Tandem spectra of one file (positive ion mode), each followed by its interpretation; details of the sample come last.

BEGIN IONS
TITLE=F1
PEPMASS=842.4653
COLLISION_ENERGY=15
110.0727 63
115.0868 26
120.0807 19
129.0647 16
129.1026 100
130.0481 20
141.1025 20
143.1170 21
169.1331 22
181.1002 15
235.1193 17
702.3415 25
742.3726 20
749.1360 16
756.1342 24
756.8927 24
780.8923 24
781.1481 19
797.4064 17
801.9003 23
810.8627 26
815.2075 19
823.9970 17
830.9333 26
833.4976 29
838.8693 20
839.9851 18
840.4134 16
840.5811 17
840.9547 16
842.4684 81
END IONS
Small ions: 141.1025 C7H13N2O+, 129.1026 C6H13N2O+, 120.0807 C8H10N+, 115.0868 C5H11N2O+. The spectrum may be mixed. Retention time: 585 s.

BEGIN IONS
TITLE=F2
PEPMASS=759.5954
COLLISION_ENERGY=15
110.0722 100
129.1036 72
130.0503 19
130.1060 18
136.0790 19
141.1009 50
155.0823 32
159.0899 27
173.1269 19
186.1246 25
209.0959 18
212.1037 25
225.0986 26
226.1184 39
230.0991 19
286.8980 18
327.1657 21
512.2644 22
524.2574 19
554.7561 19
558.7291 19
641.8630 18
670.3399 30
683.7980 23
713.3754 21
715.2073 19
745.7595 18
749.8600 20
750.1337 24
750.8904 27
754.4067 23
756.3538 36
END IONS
Small ions: 155.0823 C7H11N2O2+, 130.0503 C5H8NO3+. The spectrum may be mixed. Retention time: 586 s.

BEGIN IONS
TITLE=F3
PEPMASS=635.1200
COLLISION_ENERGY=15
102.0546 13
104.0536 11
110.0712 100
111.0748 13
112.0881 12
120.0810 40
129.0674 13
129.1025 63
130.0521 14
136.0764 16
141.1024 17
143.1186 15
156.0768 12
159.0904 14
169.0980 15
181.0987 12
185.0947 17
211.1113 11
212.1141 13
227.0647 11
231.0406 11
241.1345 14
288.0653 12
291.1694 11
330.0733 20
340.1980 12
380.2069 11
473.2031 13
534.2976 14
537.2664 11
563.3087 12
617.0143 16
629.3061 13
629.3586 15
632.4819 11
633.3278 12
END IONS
Small ions: 156.0768 C6H10N3O2+, 143.1186 C7H15N2O+, 141.1024 C7H13N2O+, 136.0764 C8H10NO+, 129.1025 C6H13N2O+, 120.0810 C8H10N+, 110.0712 C5H8N3+, 102.0546 C4H8NO2+. The spectrum may be mixed. Retention time: 589 s.

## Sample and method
Instrument: Waters SYNAPT G2-S
